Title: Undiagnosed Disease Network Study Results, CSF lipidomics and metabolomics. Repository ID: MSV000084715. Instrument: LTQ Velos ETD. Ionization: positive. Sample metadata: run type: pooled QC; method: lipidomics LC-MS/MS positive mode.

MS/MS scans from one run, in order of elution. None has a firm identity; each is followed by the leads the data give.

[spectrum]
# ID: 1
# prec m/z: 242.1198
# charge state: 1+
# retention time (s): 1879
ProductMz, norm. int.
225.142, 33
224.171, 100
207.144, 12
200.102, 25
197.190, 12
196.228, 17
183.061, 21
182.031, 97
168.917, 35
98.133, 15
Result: Best ion formula, uncertain: C12H20NO2S+. This scan alone may not settle the call. Some main peaks are unassigned, so the spectrum may be mixed.

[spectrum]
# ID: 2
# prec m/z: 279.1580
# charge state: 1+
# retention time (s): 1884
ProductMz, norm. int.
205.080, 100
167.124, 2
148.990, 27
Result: Composition C16H23O4+; not identified further. This scan alone may not settle the call. Some main peaks are unassigned, so the spectrum may be mixed.

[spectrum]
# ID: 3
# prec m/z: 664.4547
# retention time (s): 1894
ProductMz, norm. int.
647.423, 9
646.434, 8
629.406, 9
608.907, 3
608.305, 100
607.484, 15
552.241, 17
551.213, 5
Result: Best ion formula, uncertain: C42H64O4P+. What was isolated is the M+1 isotope of that ion.

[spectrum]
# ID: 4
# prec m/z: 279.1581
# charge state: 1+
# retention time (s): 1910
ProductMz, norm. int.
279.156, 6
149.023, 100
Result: C16H23O4+; most likely C16H22O4 as [M+H]+. No structure assigned. Class: Benzene and substituted derivatives. Confidence 0.79.
Peak assignments: 279.156 precursor | 149.023 C8H5O3+
Chance of each structure for C16H22O4 [M+H]+: Dibutyl phthalate, CCCCOC(=O)c1ccccc1C(=O)OCCCC (0.27) | Octyl hydrogen phthalate, CCCCCCCCOC(=O)c1ccccc1C(=O)O (0.06) | Diisobutyl phthalate, CC(C)COC(=O)c1ccccc1C(=O)OCC(C)C (0.06) | none of these (0.61)

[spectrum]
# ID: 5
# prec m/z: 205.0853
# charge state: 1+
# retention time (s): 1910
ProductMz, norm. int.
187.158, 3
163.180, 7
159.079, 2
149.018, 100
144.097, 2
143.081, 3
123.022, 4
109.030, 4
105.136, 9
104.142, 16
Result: Best ion formula, uncertain: C12H13O3+. This scan alone may not settle the call. Some main peaks are unassigned, so the spectrum may be mixed.

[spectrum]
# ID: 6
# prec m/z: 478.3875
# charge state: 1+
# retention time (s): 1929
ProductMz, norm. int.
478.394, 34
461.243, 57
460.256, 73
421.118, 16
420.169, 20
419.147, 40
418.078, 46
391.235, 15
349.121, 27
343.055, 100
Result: Best ion formula, uncertain: C29H52NO4+. This scan alone may not settle the call. Some main peaks are unassigned, so the spectrum may be mixed.

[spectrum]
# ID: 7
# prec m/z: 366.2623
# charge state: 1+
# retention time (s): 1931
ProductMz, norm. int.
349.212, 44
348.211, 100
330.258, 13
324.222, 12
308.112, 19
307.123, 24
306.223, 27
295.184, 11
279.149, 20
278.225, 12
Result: Best ion formula, uncertain: C21H36NO4+. This scan alone may not settle the call. Some main peaks are unassigned, so the spectrum may be mixed.

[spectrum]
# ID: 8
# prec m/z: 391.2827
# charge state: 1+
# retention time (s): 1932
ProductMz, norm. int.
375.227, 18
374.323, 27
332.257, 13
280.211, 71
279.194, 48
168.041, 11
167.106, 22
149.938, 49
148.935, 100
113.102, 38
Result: Best ion formula, uncertain: C24H39O4+. Some main peaks are unassigned, so the spectrum may be mixed.

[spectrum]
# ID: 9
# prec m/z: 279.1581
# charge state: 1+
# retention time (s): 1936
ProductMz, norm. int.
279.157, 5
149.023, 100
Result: C16H23O4+; most likely C16H22O4 as [M+H]+. No structure assigned. Class: Benzene and substituted derivatives. Confidence 0.81.
Peak assignments: 279.157 precursor | 149.023 C8H5O3+
Chance of each structure for C16H22O4 [M+H]+: Dibutyl phthalate, CCCCOC(=O)c1ccccc1C(=O)OCCCC (0.27) | Octyl hydrogen phthalate, CCCCCCCCOC(=O)c1ccccc1C(=O)O (0.07) | Diisobutyl phthalate, CC(C)COC(=O)c1ccccc1C(=O)OCC(C)C (0.07) | none of these (0.59)

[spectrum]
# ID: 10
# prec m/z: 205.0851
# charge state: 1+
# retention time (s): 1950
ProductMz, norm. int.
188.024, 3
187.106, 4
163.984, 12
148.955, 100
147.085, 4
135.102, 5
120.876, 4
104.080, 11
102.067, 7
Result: Composition C12H13O3+; not identified further. This scan alone may not settle the call. Some main peaks are unassigned, so the spectrum may be mixed.

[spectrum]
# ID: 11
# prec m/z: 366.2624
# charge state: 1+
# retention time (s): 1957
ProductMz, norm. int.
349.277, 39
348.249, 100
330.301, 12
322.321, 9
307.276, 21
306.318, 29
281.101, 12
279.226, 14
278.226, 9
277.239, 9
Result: Best ion formula, uncertain: C21H36NO4+. Some main peaks are unassigned, so the spectrum may be mixed.

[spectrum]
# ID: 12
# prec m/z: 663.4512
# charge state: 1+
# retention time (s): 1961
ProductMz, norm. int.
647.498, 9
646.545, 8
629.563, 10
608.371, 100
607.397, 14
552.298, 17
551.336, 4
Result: Composition C42H64O4P+; not identified further. This scan alone may not settle the call. Some main peaks are unassigned, so the spectrum may be mixed.

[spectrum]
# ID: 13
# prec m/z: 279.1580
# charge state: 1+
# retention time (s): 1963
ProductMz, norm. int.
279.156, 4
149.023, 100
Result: C16H23O4+; most likely C16H22O4 as [M+H]+. No structure assigned. Confidence 0.78.
Peak assignments: 279.156 precursor | 149.023 C8H5O3+
Chance of each structure for C16H22O4 [M+H]+: Dibutyl phthalate, CCCCOC(=O)c1ccccc1C(=O)OCCCC (0.27) | Diisobutyl phthalate, CC(C)COC(=O)c1ccccc1C(=O)OCC(C)C (0.06) | Octyl hydrogen phthalate, CCCCCCCCOC(=O)c1ccccc1C(=O)O (0.06) | none of these (0.61)

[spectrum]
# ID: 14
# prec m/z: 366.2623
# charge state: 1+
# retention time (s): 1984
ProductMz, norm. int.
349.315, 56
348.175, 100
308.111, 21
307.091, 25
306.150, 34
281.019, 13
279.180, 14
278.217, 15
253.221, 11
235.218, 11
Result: Best ion formula, uncertain: C21H36NO4+. This scan alone may not settle the call. Some main peaks are unassigned, so the spectrum may be mixed.

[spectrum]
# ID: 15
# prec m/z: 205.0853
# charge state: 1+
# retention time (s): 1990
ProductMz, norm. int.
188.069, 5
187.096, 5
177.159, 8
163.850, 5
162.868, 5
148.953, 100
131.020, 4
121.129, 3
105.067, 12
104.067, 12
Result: Best ion formula, uncertain: C12H13O3+. This scan alone may not settle the call. Some main peaks are unassigned, so the spectrum may be mixed.

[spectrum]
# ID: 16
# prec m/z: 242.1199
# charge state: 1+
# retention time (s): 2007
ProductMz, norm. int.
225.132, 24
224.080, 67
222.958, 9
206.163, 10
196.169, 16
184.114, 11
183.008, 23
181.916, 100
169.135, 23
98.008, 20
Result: Best ion formula, uncertain: C12H20NO2S+. This scan alone may not settle the call. Some main peaks are unassigned, so the spectrum may be mixed.

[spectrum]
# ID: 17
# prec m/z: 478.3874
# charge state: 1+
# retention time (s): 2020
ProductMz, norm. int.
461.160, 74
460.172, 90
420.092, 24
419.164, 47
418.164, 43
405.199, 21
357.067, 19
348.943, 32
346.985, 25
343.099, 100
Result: Best ion formula, uncertain: C29H52NO4+. Some main peaks are unassigned, so the spectrum may be mixed.

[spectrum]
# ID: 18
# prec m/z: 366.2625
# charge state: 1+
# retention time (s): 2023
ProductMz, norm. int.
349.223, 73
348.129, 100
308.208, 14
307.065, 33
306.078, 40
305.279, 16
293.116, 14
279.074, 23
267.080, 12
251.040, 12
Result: Best ion formula, uncertain: C21H36NO4+. This scan alone may not settle the call. Some main peaks are unassigned, so the spectrum may be mixed.

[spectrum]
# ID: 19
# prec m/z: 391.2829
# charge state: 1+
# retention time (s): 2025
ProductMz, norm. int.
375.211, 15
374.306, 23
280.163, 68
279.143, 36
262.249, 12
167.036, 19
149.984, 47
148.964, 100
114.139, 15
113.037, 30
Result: Best ion formula, uncertain: C24H39O4+. Some main peaks are unassigned, so the spectrum may be mixed.

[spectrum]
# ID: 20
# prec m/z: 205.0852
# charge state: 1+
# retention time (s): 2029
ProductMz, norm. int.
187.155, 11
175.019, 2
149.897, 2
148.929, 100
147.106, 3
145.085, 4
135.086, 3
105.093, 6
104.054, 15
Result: Best ion formula, uncertain: C12H13O3+. This scan alone may not settle the call. Some main peaks are unassigned, so the spectrum may be mixed.
